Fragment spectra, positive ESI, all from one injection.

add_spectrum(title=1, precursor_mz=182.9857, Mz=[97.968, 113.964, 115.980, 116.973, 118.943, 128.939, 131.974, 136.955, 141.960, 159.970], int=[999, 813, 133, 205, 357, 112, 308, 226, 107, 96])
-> Likely inorganic or metal-containing ion. Eluted at 12.4 min.

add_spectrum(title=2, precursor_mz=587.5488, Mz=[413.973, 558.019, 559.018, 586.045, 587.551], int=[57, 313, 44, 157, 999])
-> The ion is C36H72N2NaO2+. Another ion of the same compound would help confirm this. Eluted at 9.8 min.

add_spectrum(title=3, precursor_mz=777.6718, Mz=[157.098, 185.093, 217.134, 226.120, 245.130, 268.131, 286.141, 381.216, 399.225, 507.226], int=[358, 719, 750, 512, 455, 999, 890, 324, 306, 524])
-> By mass alone: 157.098 C7H13N2O2+. Eluted at 5.0 min.

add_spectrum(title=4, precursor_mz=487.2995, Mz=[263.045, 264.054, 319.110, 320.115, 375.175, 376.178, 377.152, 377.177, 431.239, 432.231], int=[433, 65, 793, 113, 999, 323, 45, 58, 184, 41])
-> Ion formula probably C29H44O4P+. This scan alone may not settle the call. Eluted at 7.6 min.

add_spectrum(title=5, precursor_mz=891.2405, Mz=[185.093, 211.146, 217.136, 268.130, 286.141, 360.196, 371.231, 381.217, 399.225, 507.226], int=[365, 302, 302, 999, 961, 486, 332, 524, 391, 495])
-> No confident match or formula. Eluted at 5.1 min.

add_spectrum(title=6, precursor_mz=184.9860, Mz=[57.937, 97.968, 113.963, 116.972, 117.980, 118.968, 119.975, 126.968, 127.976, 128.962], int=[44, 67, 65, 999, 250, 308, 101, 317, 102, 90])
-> Likely inorganic or metal-containing ion. Eluted at 12.2 min.

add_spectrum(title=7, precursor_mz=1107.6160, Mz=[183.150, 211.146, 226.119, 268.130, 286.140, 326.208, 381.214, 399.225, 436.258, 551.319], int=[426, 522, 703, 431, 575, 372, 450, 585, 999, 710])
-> No confident match or formula. Eluted at 5.1 min.

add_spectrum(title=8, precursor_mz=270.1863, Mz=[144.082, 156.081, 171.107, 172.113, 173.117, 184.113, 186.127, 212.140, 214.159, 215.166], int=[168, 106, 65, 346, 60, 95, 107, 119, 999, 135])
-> C18H24NO+; most likely C18H23NO as [M+H]+. No structure assigned. Eluted at 7.1 min.
Peak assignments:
  144.082 = C10H10N+
  156.081 = C11H10N+
  172.113 = C12H14N+ loss of C6H10O
  184.113 = C13H14N+ loss of C5H10O
  214.159 = C15H20N+ loss of C3H4O

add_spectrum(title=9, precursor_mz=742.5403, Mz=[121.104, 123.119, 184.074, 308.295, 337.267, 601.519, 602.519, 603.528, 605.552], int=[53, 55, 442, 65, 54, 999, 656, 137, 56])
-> The ion is C41H77NO8P+. Likely class: Glycerophospholipids. Eluted at 9.2 min.
Peak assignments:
  184.074 = C5H15NO4P+
  605.552 = C39H73O4+

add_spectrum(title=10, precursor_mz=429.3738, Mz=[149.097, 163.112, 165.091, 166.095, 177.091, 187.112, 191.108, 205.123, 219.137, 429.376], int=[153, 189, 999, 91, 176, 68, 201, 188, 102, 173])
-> C29H49O2+; most likely C29H48O2 as [M+H]+. No structure assigned. Likely class: Prenol lipids. Eluted at 10.1 min.
Structure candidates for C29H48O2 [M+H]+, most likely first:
  30% C=C(C)CCCC(C)CCCC(C)CCCC1(C)CCc2c(C)c(O)c(C)c(C)c2O1
  3% C=C(C)C(CCC(C)CCCC(C)C)CCC1(C)CCc2c(C)c(O)c(C)c(C)c2O1
  67% not listed
Peak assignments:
  149.097 = C10H13O+
  163.112 = C11H15O+
  165.091 = C10H13O2+
  177.091 = C11H13O2+
  187.112 = C13H15O+
  191.108 = C12H15O2+
  205.123 = C13H17O2+
  429.376 = C29H49O2+ precursor

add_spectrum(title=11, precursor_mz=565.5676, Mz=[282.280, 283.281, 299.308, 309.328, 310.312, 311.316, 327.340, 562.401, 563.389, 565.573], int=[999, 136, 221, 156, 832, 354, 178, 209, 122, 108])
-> [M+H]+ of C36H72N2O2; probably N-[2-(hexadecanoylamino)ethyl]octadecanamide, CCCCCCCCCCCCCCCCCC(=O)NCCNC(=O)CCCCCCCCCCCCCCC or a near isomer. Likely class: Fatty Acyls. Eluted at 9.7 min.
Structure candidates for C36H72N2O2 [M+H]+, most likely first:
  73% N-[2-(hexadecanoylamino)ethyl]octadecanamide, CCCCCCCCCCCCCCCCCC(=O)NCCNC(=O)CCCCCCCCCCCCCCC
  27% not listed
Peak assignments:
  282.280 = C18H36NO+
  309.328 = C20H41N2+
  310.312 = C20H40NO+
  565.573 = C36H73N2O2+ precursor

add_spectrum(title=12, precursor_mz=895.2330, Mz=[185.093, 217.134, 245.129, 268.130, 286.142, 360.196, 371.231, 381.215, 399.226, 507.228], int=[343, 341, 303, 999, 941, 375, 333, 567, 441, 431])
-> Unassigned. Eluted at 5.1 min.

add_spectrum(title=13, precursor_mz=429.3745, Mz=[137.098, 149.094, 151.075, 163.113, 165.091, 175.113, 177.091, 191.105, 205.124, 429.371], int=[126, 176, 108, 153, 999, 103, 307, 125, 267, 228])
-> The ion is C29H49O2+. Likely class: Prenol lipids. This scan alone may not settle the call. Eluted at 10.1 min.
Structure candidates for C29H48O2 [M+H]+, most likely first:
  30% C=C(C)CCCC(C)CCCC(C)CCCC1(C)CCc2c(C)c(O)c(C)c(C)c2O1
  3% C=C(C)C(CCC(C)CCCC(C)C)CCC1(C)CCc2c(C)c(O)c(C)c(C)c2O1
  67% not listed
Peak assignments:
  163.113 = C11H15O+
  165.091 = C10H13O2+
  175.113 = C12H15O+
  177.091 = C11H13O2+
  205.124 = C13H17O2+
  429.371 = C29H49O2+ precursor

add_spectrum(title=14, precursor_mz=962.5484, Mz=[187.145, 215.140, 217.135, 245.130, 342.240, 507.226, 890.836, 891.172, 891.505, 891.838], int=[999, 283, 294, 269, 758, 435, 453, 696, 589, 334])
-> Not annotated. Eluted at 5.0 min.

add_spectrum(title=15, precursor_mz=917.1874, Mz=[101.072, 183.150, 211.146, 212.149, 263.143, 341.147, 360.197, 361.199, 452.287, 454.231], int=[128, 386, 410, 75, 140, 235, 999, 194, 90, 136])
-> By mass alone: 101.072 C4H9N2O+. Eluted at 4.9 min.

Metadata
Sample origin: Homo sapiens
Mass spectrometer: maXis
Preparation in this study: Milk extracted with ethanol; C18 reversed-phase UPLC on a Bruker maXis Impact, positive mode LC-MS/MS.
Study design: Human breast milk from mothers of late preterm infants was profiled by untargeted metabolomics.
Material: breast milk
Extract: ethanol
Clinical group: healthy
Method: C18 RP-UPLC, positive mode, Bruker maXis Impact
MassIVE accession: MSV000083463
